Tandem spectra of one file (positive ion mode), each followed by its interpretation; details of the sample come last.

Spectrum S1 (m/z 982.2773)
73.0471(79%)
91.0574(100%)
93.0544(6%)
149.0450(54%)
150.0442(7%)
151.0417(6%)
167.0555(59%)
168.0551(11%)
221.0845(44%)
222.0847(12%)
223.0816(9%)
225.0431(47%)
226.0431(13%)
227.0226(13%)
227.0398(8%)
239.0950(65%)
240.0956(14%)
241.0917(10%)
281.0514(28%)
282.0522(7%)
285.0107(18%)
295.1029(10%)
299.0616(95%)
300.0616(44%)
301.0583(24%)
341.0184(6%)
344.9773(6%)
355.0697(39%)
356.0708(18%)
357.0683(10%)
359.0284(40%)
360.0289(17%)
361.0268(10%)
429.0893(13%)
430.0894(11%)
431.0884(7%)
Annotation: By mass alone: 149.0450 C5H9O5+, 93.0544 C3H9O3+. Retention 7.7 min.

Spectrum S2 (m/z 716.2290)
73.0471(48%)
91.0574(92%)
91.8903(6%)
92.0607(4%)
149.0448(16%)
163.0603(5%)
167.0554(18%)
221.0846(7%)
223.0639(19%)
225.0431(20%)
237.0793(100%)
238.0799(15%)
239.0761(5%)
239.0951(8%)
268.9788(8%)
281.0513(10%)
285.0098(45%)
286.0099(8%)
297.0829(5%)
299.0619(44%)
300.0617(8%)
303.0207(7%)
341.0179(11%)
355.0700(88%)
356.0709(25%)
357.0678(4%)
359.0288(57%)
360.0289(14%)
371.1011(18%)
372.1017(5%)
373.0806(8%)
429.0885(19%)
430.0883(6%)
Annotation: Likely siloxane background ion. Retention 7.8 min.

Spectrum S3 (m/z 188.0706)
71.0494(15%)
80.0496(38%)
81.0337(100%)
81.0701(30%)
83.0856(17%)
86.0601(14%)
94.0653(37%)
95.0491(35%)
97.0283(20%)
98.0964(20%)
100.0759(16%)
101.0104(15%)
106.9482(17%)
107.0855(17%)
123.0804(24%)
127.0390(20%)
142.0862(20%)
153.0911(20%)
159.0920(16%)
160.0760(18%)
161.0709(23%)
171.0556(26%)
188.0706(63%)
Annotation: Assigned ions: 160.0760 C10H10NO+, 97.0283 C5H5O2+, 95.0491 C6H7O+, 81.0337 C5H5O+, 80.0496 C5H6N+. Ion formula C11H10NO2+; adduct and structure open. Retention 9.9 min.

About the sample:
Acquired on: Q Exactive
Method: solvent blank
Run type: blank
